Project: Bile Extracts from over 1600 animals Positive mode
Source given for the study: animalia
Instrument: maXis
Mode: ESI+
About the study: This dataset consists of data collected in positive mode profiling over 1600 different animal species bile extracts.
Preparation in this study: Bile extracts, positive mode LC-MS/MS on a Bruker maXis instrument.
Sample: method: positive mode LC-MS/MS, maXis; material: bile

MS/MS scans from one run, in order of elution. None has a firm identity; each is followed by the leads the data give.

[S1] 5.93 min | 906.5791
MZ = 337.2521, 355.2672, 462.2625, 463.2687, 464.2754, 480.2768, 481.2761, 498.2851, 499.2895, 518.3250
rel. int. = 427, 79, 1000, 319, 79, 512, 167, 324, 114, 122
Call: C50H84NO11S+; most likely C50H83NO11S as [M+H]+. No structure assigned. A better scan would help confirm this. Confidence 0.71.
Assigned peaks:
- 337.2521 = C24H33O+
Ranked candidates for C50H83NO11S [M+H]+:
- CC(CCC(=O)OC1CCC2(C)C(C1)CC(O)C1C2CC(O)C2(C)C(C(C)CCC(=O)NCCS(=O)(=O)O)CCC12)C1CCC2C3C(O)CC4CC(O)CCC4(C)C3CC(O)C12C: 0.41
- CC(CCC(=O)NCCS(=O)(=O)OC1CCC2(C)C(C1)CC(O)C1C2CC(O)C2(C)C(C(C)CCC(=O)O)CCC12)C1CCC2C3C(O)CC4CC(O)CCC4(C)C3CC(O)C12C: 0.08
- other: 0.51

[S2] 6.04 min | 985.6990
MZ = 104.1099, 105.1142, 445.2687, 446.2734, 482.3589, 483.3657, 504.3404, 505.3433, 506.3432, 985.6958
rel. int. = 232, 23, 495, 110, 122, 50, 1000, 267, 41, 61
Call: Tentative composition C48H104N2NaO12P2+. Class: Glycerophospholipids. Confidence 0.84.

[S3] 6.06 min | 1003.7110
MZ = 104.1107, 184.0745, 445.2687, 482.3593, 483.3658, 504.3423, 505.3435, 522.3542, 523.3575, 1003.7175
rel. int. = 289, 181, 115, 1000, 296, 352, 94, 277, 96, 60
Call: Tentative composition C48H106N2NaO13P2+. Another ion of the same compound would help confirm this. Confidence 0.51.

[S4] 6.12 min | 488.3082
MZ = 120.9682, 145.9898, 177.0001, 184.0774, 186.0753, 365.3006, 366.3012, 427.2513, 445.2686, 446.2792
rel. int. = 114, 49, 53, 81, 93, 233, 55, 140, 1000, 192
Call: C23H48NNaO6P+; most likely C23H48NO6P as [M+Na]+. No structure assigned. Class: Glycerophospholipids. Confidence 0.84.
Assigned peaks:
- 120.9682 = C2H2O4P+
- 365.3006 = C21H42NaO3+
- 445.2686 = C21H43NaO6P+

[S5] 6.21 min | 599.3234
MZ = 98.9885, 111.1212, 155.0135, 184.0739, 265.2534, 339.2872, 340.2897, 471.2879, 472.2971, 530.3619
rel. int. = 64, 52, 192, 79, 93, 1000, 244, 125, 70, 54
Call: C27H52O12P+; most likely C27H51O12P as [M+H]+. No structure assigned. A better scan would help confirm this. Confidence 0.76.
Assigned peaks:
- 265.2534 = C18H33O+
- 339.2872 = C21H39O3+
- 471.2879 = C25H44O6P+

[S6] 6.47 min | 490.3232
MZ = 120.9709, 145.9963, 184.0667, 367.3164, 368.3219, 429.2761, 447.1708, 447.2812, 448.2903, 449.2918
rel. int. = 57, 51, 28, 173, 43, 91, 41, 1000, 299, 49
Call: Likely the lipid LPE O-18:0 (C23H50NO6P, [M+Na]+). Confidence 0.80.
Assigned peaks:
- 367.3164 = C21H44NaO3+
- 429.2761 = C21H43NaO5P+
- 447.2812 = C21H45NaO6P+

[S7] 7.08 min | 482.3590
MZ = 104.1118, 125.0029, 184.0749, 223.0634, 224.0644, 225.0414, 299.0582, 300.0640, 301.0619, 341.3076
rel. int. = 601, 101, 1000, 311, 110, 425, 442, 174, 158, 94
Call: Ion formula C24H53NO6P+; adduct and structure open. A better scan would help confirm this.

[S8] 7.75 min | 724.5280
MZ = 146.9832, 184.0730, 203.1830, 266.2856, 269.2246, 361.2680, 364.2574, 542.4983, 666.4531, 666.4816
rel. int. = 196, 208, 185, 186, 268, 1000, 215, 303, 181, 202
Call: Tentative composition C41H75NO7P+. Class: Glycerophospholipids. Confidence 0.89.
Assigned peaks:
- 146.9832 = C4H4O4P+
- 184.0730 = C5H15NO4P+
- 266.2856 = C18H36N+
- 269.2246 = C20H29+
- 542.4983 = C36H64NO2+
- 666.4531 = C37H65NO7P+
- 666.4816 = C38H69NO6P+

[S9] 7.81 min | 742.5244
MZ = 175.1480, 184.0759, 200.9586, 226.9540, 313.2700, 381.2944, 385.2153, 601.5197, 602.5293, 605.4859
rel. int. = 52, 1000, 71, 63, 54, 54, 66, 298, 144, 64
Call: Candidate ion formulas, none certain: C41H78NO6P2+, score 0.11.

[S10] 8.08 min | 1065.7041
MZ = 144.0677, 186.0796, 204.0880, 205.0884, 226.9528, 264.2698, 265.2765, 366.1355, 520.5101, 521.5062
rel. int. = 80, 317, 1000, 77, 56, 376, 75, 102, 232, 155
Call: [M+H]+ of C54H100N2O18; a weak lead is CCCCCCCCCCCCCC=CC(O)C(COC1OC(CO)C(OC2OC(CO)C(O)C(OC3OC(CO)C(O)C(O)C3NC(C)=O)C2O)C(O)C1O)NC(=O)CCCCCCCCCCCCCCC or something close to it. Class: Sphingolipids. A better scan would help confirm this. Confidence 0.52.
Assigned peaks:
- 144.0677 = C6H10NO3+
- 204.0880 = C8H14NO5+
- 264.2698 = C18H34N+
- 366.1355 = C21H20NO5+
Ranked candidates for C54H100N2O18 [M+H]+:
- CCCCCCCCCCCCCC=CC(O)C(COC1OC(CO)C(OC2OC(CO)C(O)C(OC3OC(CO)C(O)C(O)C3NC(C)=O)C2O)C(O)C1O)NC(=O)CCCCCCCCCCCCCCC: 0.16
- GA2 d18:1/16:0, CCCCCCCCCCCCCC=CC(O)C(COC1OC(CO)C(OC2OC(CO)C(OC3OC(CO)C(O)C(O)C3NC(C)=O)C(O)C2O)C(O)C1O)NC(=O)CCCCCCCCCCCCCCC: 0.15
- other: 0.69

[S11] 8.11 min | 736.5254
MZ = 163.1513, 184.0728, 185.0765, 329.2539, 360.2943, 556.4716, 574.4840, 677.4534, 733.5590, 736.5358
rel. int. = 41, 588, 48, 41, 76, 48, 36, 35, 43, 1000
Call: Likely the lipid PC O-34:6 (C42H74NO7P, [M+H]+). Confidence 0.73.
Assigned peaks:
- 184.0728 = C5H15NO4P+
- 574.4840 = C36H64NO4+
- 677.4534 = C39H66O7P+
- 736.5358 = precursor

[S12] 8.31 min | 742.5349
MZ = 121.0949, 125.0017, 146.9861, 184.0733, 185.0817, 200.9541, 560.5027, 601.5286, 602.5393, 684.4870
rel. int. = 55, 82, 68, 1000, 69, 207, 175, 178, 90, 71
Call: Tentative composition C41H77NO8P+. Class: Glycerophospholipids. Confidence 0.89.
Assigned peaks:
- 125.0017 = C2H6O4P+
- 146.9861 = C4H4O4P+
- 184.0733 = C5H15NO4P+
- 185.0817 = C9H13O4+

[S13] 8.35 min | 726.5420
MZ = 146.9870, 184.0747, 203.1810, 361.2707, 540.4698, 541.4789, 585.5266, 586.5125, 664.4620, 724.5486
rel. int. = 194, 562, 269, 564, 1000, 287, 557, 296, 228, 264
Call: Tentative composition C41H77NO7P+. Confidence 0.59.
Assigned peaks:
- 203.1810 = C15H23+
- 585.5266 = C39H69O3+

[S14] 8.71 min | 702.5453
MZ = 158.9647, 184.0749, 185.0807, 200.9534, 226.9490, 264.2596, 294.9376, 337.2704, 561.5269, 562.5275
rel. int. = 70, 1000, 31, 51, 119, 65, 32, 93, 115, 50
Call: Tentative composition C39H77NO7P+. A better scan would help confirm this. Confidence 0.84.
Assigned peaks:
- 561.5269 = C37H69O3+

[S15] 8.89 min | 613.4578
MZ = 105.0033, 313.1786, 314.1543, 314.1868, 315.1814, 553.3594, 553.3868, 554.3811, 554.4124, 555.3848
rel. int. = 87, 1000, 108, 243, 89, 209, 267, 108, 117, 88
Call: Tentative composition C37H66KO4+. Another ion of the same compound would help confirm this. Confidence 0.71.
Assigned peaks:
- 555.3848 = C33H56KO4+

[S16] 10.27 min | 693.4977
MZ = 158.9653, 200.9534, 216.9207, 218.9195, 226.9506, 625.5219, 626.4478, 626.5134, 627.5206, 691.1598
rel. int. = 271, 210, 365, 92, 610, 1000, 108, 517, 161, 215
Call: Reads as inorganic or metal-containing ion. A better scan would help confirm this. Confidence 0.77.
